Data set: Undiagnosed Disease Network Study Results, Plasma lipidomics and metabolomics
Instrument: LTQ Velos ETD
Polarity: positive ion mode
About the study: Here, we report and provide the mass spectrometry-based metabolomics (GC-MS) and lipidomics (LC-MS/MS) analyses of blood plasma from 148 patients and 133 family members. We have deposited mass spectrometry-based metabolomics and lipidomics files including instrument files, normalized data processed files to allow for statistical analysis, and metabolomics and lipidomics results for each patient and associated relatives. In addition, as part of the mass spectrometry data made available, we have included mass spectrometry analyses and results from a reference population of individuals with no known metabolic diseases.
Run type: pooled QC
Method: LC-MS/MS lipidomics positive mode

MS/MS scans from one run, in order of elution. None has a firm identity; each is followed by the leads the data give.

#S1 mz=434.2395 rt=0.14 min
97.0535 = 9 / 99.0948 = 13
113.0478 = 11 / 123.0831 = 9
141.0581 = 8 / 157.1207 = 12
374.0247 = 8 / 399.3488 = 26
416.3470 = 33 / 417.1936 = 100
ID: Best ion formula, uncertain: C20H36NO9+. This scan alone may not settle the call. Much of the strong signal is not assigned to this ion.

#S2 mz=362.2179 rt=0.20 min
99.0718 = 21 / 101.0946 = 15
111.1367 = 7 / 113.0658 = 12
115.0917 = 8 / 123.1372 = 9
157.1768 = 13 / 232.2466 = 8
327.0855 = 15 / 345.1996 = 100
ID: Composition C17H32NO7+; not identified further. This scan alone may not settle the call. Much of the strong signal is not assigned to this ion.

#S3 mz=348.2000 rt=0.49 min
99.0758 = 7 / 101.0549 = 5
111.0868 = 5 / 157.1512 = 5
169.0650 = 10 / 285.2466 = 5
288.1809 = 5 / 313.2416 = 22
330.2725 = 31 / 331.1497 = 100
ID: Best ion formula, uncertain: C16H30NO7+. This scan alone may not settle the call. Much of the strong signal is not assigned to this ion.

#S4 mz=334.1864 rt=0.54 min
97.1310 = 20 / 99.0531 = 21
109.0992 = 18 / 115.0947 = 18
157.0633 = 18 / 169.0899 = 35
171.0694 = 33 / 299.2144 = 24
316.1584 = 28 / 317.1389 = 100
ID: Best ion formula, uncertain: C15H28NO7+. This scan alone may not settle the call. Much of the strong signal is not assigned to this ion.

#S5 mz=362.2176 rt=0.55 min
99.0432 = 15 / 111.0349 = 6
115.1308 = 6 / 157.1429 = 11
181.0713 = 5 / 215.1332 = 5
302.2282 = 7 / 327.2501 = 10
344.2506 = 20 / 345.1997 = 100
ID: Composition C17H32NO7+; not identified further. This scan alone may not settle the call. Much of the strong signal is not assigned to this ion.

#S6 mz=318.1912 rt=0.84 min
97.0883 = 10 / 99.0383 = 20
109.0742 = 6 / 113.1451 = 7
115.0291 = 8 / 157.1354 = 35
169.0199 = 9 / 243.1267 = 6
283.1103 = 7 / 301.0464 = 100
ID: Composition C15H28NO6+; not identified further. This scan alone may not settle the call. Much of the strong signal is not assigned to this ion.

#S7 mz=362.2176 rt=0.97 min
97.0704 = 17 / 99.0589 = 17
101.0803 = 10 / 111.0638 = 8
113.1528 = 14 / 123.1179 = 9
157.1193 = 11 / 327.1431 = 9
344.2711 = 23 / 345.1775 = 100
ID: Composition C17H32NO7+; not identified further. This scan alone may not settle the call.

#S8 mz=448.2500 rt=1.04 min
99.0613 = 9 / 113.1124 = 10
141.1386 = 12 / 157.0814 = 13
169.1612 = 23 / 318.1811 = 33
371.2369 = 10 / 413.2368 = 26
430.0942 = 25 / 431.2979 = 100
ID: By mass alone: 141.1386 C8H17N2+. No confident formula. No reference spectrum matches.

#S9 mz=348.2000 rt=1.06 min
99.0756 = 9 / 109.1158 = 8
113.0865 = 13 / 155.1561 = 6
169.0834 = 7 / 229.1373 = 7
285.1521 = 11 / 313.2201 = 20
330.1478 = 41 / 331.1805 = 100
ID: Best ion formula, uncertain: C16H30NO7+. This scan alone may not settle the call. Much of the strong signal is not assigned to this ion.

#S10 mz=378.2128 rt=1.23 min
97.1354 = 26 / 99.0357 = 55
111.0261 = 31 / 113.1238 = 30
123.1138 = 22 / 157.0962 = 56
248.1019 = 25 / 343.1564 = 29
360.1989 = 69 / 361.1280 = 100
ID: Best ion formula, uncertain: C17H32NO8+. This scan alone may not settle the call.

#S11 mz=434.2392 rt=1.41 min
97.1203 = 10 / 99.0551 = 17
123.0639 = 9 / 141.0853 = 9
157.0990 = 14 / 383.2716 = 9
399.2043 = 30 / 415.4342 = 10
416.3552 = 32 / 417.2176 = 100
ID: Best ion formula, uncertain: C20H36NO9+. This scan alone may not settle the call.

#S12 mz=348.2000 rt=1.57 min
97.0648 = 95 "C6H9O+" / 99.0438 = 79 "C5H7O2+"
101.0596 = 69 "C5H9O2+" / 111.0442 = 45 "C6H7O2+"
113.0598 = 100 "C6H9O2+" / 115.0755 = 43 "C6H11O2+"
127.0758 = 64 "C7H11O2+" / 169.0863 = 80 "C9H13O3+"
229.1440 = 50 "C12H21O4+" / 330.2080 = 53
ID: C16H30NO7+; most likely C16H26O7 as [M+NH4]+. No structure assigned.

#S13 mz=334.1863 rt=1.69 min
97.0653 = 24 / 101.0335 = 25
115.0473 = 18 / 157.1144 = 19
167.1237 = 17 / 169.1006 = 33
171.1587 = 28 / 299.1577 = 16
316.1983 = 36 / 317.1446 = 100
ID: By mass alone: 97.0653 C6H9O+. No confident formula. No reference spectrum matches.

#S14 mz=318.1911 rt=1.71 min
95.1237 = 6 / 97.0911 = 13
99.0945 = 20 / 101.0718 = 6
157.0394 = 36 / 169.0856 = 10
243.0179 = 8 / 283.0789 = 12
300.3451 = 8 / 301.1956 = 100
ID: Composition C15H28NO6+; not identified further. This scan alone may not settle the call. Much of the strong signal is not assigned to this ion.

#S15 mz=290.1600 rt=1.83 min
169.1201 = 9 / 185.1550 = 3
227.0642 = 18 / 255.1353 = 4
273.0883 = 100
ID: Composition C13H24NO6+; not identified further. This scan alone may not settle the call. Much of the strong signal is not assigned to this ion.

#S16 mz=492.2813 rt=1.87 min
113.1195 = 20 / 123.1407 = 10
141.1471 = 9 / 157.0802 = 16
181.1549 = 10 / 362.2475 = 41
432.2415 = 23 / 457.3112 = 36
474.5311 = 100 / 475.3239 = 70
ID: Best ion formula, uncertain: C23H42NO10+. This scan alone may not settle the call.

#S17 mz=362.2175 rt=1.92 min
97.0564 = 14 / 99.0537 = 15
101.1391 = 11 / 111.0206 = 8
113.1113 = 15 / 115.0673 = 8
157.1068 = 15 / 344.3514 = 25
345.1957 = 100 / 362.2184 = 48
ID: Composition C17H32NO7+; not identified further. This scan alone may not settle the call.

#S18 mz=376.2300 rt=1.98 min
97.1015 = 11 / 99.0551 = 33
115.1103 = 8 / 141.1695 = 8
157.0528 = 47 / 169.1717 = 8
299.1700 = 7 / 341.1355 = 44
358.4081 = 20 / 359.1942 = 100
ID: By mass alone: 99.0551 C4H7N2O+, 97.1015 C7H13+. No confident formula. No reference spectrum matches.

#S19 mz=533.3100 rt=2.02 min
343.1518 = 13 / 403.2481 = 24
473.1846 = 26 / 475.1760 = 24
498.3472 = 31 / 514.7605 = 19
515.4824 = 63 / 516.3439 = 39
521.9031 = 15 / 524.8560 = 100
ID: Best ion formula, uncertain: C28H46NaO8+. This scan alone may not settle the call. Much of the strong signal is not assigned to this ion.

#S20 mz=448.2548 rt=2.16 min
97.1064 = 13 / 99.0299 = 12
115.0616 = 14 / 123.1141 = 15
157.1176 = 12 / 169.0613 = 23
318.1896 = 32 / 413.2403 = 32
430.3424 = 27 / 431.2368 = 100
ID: By mass alone: 169.0613 C7H9N2O3+. No confident formula. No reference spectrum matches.

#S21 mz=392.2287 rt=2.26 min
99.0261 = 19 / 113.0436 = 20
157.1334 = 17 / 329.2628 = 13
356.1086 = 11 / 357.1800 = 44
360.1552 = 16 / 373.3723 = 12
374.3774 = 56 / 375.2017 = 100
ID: Neutral losses: NH3 to 375.2017. No confident formula. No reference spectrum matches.

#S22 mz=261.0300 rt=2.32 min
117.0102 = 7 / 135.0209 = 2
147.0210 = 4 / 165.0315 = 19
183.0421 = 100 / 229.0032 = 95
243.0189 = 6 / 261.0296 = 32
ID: Reads as metal adduct ion.

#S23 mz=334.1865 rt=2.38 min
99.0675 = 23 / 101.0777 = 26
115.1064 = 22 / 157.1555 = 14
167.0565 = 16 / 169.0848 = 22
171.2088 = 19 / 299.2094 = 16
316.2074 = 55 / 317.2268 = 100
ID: Composition C15H28NO7+; not identified further. This scan alone may not settle the call.

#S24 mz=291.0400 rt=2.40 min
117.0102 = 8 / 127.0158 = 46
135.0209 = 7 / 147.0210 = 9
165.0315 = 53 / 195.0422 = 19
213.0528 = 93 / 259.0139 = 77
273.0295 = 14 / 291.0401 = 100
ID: Reads as metal adduct ion.

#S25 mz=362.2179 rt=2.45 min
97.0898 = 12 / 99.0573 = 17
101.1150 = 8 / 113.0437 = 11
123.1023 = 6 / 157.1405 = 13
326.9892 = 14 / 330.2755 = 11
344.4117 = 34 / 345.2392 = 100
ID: Composition C17H32NO7+; not identified further. This scan alone may not settle the call.

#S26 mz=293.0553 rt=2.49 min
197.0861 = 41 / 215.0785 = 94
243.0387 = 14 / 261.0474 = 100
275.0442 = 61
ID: Reads as inorganic or metal-containing ion. This scan alone may not settle the call.

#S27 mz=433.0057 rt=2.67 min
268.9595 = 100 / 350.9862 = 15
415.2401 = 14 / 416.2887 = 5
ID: Reads as inorganic or metal-containing ion.

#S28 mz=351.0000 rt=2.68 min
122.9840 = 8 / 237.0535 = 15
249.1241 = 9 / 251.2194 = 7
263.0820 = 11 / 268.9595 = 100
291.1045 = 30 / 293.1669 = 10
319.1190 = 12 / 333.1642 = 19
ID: Reads as salt cluster ion (C8H12O8Na5+). This scan alone may not settle the call.

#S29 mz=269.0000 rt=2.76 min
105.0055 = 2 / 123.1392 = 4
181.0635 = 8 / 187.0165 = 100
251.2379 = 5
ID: Best ion formula, uncertain: C10H7Cl2N4O+. This scan alone may not settle the call. Much of the strong signal is not assigned to this ion.

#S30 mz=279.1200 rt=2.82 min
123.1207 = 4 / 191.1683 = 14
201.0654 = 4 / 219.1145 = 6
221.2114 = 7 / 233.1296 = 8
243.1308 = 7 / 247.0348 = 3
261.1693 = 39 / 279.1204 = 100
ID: Best ion formula, uncertain: C13H20NaO5+. This scan alone may not settle the call.

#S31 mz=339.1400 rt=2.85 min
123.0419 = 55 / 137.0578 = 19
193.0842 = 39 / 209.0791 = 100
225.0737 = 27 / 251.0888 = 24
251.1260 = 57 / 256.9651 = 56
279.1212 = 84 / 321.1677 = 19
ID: No confident formula. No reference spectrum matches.

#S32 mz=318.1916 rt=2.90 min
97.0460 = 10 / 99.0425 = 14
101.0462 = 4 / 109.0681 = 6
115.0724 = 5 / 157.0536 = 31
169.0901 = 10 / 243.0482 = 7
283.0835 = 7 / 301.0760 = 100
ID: Composition C15H28NO6+; not identified further. This scan alone may not settle the call. Much of the strong signal is not assigned to this ion.

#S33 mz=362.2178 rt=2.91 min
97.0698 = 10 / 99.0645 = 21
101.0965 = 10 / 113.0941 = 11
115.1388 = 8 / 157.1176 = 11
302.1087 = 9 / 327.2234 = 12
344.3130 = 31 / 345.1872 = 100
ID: By mass alone: 101.0965 C6H13O+. No confident formula. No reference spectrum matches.

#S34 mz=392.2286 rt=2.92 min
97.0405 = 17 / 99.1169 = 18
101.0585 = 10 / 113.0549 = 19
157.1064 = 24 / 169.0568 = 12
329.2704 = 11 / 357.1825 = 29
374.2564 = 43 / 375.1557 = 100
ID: By mass alone: 99.1169 C7H15+, 97.0405 C4H5N2O+. No confident formula. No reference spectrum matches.
